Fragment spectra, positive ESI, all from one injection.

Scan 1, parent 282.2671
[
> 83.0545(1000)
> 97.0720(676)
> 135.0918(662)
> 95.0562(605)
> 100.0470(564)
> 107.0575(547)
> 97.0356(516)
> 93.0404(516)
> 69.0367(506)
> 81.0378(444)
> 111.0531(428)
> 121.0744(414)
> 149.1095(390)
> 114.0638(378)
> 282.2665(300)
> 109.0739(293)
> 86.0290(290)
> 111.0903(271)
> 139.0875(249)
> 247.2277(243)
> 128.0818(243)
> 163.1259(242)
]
No confident formula. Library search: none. tR 6.0 min.

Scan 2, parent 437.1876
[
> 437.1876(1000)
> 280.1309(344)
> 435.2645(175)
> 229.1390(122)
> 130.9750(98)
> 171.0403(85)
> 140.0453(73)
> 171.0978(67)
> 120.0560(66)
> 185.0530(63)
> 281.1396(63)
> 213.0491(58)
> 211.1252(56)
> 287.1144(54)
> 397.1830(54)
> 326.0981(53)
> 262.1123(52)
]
Low-mass fragments fit 171.0403 C6H7N2O4+, 140.0453 C5H6N3O2+, 120.0560 C6H6N3+. No confident formula. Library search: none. tR 4.8 min.

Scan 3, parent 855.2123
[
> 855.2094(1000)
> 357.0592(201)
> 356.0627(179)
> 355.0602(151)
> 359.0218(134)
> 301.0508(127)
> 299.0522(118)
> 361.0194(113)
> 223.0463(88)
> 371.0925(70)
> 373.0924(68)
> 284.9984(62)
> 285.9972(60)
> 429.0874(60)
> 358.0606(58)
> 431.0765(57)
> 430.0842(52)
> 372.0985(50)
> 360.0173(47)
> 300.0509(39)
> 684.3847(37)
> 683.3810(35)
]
Best ion formula, uncertain: C42H40NaO18+. (p = 0.79). tR 7.7 min.
Fragment ions: 855.2094 C42H40NaO18+ precursor | 431.0765 C24H15O8+ | 373.0924 C19H17O8+ | 372.0985 C23H16O5+• | 371.0925 C23H15O5+ | 361.0194 C16H9O10+ | 359.0218 C11H12NaO12+ | 357.0592 C16H14NaO8+ | 299.0522 C14H12NaO6+

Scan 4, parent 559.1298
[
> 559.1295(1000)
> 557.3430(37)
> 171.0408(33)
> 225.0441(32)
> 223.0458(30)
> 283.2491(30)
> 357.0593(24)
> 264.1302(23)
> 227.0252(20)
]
Best ion formula, uncertain: C26H25ClN6NaO3S+. A better scan would help confirm this. (p = 0.69). tR 6.2 min.
Ranked candidates for C26H25ClN6O3S [M+Na]+: N#CCCN(C1CCCC1)S(=O)(=O)c1ccc(Nc2ncc3c(n2)-c2ccc(Cl)cc2NC(=O)C3)cc1, p=0.08 | [C-]#[N+]CCN(C1CCCC1)S(=O)(=O)c1ccc(Nc2ncc3c(n2)-c2ccc(Cl)cc2NC(=O)C3)cc1, p=0.03 | something else, p=0.89

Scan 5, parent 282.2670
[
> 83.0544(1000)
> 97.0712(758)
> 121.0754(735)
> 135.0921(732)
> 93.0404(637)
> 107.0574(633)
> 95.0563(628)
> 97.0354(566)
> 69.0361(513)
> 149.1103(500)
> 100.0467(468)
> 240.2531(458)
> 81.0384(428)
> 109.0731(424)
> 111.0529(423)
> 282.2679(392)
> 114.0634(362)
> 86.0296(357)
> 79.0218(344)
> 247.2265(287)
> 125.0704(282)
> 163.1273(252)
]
No confident formula. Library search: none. tR 6.0 min.

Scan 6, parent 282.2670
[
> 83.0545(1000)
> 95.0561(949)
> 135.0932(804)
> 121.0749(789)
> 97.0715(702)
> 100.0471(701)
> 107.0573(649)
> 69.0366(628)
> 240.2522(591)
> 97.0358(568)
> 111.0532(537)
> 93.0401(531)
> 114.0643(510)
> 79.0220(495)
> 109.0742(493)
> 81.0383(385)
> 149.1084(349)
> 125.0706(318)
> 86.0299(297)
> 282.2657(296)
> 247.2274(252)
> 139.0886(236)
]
No confident formula. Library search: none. tR 6.0 min.

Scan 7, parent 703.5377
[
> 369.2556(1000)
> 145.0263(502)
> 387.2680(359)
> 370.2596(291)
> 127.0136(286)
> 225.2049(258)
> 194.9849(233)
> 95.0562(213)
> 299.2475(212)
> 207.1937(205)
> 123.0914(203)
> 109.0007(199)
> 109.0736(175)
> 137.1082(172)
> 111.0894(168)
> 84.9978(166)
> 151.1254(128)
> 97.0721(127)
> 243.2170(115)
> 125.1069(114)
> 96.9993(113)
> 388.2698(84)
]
Low-mass fragments fit 125.1069 C7H13N2+, 123.0914 C7H11N2+. No confident formula. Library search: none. tR 7.1 min.

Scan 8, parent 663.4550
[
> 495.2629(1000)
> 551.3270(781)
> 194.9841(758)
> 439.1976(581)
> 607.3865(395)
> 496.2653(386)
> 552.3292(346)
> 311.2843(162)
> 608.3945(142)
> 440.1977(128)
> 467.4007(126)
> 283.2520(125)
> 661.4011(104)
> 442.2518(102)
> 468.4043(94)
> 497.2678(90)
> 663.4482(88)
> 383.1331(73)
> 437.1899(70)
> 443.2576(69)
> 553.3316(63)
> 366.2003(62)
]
Ion formula C42H64O4P+; adduct and structure open. A better scan would help confirm this. tR 7.4 min.

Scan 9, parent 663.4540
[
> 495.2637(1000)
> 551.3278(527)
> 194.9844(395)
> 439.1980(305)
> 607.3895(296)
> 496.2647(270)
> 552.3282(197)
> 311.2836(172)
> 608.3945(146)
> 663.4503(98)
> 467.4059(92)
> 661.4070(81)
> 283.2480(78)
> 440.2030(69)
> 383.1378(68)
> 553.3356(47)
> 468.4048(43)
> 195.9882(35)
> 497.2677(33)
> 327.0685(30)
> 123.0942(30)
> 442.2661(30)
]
[M+H]+ of C42H63O4P, probably Tris(2,4-di-tert-butylphenyl)phosphate, CC(C)(C)c1ccc(OP(=O)(Oc2ccc(C(C)(C)C)cc2C(C)(C)C)Oc2ccc(C(C)(C)C)cc2C(C)(C)C)c(C(C)(C)C)c1. tR 7.4 min.

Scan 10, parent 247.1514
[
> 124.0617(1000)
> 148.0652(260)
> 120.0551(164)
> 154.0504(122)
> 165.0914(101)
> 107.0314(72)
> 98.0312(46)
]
No confident formula. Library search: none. tR 6.1 min.

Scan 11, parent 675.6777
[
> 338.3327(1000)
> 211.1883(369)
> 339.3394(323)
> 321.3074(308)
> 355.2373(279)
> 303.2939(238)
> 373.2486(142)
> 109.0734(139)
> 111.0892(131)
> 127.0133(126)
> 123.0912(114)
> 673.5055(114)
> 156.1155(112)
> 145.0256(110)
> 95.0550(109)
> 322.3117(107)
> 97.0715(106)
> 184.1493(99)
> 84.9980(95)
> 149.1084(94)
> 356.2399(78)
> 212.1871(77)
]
Low-mass fragments fit 123.0912 C7H11N2+. No confident formula. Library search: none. tR 6.9 min.

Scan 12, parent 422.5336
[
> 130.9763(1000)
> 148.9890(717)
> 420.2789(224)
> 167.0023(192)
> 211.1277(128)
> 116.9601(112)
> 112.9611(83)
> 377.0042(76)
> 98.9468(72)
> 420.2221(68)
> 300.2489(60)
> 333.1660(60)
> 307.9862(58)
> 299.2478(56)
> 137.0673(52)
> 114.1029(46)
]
Likely inorganic or metal-containing ion. (p = 0.80). tR 4.8 min.

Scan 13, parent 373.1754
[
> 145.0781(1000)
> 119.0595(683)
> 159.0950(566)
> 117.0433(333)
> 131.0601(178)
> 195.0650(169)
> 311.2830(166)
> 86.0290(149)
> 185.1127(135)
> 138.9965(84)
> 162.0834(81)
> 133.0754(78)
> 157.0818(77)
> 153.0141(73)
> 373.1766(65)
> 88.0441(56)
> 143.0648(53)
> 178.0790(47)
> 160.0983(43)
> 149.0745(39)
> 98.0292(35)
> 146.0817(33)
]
Best ion formula, uncertain: C20H25N2O5+. Another ion of the same compound would help confirm this. Much of the strong signal is not assigned to this ion. tR 5.7 min.

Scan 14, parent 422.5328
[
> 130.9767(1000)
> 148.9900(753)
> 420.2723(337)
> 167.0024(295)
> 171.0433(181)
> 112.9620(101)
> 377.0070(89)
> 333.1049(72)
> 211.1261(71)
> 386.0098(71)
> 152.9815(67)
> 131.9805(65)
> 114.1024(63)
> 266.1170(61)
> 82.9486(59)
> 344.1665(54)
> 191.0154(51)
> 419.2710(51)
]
Likely inorganic or metal-containing ion. (p = 0.80). tR 4.8 min.

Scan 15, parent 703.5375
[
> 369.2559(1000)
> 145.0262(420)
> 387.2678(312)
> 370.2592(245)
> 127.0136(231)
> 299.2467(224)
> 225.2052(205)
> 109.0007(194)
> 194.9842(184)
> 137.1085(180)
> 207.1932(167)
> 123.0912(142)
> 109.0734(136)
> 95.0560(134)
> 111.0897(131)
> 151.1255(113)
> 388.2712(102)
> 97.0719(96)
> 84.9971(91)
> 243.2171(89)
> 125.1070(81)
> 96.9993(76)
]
Low-mass fragments fit 125.1070 C7H13N2+, 123.0912 C7H11N2+. No confident formula. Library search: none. tR 7.1 min.

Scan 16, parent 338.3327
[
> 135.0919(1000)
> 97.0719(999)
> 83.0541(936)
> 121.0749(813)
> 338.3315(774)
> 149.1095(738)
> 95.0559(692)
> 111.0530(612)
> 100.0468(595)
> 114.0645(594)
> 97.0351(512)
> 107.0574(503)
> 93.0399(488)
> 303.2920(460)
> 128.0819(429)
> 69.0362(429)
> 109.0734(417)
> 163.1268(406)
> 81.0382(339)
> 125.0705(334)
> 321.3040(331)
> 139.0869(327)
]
Low-mass fragments fit 135.0919 C8H11N2+, 128.0819 C5H10N3O+, 125.0705 C6H9N2O+. No confident formula. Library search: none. tR 6.8 min.

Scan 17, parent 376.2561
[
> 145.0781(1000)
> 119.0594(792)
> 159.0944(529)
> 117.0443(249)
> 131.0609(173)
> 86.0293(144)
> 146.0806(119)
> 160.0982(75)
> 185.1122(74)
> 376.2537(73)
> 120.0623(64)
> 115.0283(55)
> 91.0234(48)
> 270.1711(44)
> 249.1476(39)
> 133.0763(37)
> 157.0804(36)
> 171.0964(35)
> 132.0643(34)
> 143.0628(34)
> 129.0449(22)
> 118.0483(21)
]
Low-mass fragments fit 131.0609 C8H7N2+, 117.0443 C7H5N2+. No confident formula. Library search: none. tR 5.7 min.

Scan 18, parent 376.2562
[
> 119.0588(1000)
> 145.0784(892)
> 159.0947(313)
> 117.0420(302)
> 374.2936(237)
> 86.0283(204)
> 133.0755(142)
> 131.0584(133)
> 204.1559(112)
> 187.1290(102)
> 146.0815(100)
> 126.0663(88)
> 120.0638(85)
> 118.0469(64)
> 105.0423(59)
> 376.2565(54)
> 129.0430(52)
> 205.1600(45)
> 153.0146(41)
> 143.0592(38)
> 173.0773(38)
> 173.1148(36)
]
Low-mass fragments fit 133.0755 C8H9N2+, 126.0663 C5H8N3O+. No confident formula. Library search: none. tR 5.8 min.

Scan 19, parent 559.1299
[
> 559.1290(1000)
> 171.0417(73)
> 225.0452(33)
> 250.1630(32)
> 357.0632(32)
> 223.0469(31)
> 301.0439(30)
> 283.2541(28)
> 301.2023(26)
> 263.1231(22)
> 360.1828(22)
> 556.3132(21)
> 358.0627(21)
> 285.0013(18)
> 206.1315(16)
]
Best ion formula, uncertain: C26H25ClN6NaO3S+. A better scan would help confirm this. (p = 0.69). tR 6.2 min.
Fragment ions: 559.1290 C26H25ClN6NaO3S+ precursor | 360.1828 C21H22N5O+
Ranked candidates for C26H25ClN6O3S [M+Na]+: N#CCCN(C1CCCC1)S(=O)(=O)c1ccc(Nc2ncc3c(n2)-c2ccc(Cl)cc2NC(=O)C3)cc1, p=0.08 | [C-]#[N+]CCN(C1CCCC1)S(=O)(=O)c1ccc(Nc2ncc3c(n2)-c2ccc(Cl)cc2NC(=O)C3)cc1, p=0.03 | something else, p=0.89

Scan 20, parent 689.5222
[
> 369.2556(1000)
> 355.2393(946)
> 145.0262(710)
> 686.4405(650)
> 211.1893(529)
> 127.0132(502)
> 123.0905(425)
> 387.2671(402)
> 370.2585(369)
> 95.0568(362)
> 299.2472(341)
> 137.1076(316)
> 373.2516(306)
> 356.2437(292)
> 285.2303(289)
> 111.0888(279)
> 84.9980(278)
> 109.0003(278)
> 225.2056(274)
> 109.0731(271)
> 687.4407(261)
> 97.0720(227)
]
Low-mass fragments fit 137.1076 C8H13N2+. No confident formula. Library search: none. tR 7.0 min.

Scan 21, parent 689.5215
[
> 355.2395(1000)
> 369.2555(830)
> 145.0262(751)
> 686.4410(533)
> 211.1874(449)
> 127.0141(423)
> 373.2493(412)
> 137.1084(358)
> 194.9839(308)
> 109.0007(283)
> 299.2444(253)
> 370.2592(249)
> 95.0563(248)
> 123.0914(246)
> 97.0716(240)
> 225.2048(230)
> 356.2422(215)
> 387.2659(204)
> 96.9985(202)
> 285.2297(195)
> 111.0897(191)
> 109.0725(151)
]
Low-mass fragments fit 123.0914 C7H11N2+. No confident formula. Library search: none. tR 7.0 min.

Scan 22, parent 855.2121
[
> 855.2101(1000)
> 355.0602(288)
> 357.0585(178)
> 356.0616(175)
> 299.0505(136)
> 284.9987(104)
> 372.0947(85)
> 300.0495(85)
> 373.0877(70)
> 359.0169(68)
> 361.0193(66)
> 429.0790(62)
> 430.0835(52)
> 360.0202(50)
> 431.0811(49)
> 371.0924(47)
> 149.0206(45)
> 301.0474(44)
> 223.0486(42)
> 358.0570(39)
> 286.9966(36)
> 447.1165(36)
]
Best ion formula, uncertain: C42H40NaO18+. A better scan would help confirm this. (p = 0.77). tR 7.6 min.
Fragment ions: 855.2101 C42H40NaO18+ precursor | 429.0790 C19H18NaO10+ | 371.0924 C23H15O5+ | 361.0193 C16H9O10+ | 357.0585 C16H14NaO8+ | 301.0474 C17H10NaO4+ | 149.0206 C6H6NaO3+

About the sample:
Source given for the study: Skin microbe isolates
Mass spectrometer: impact HD
Setting: human skin isolate
Medium: TSB
Extract: SPE HLB, 100% MeOH elution
Material: culture extract of skin isolate
Title: Human Skin Microbiome Isolates
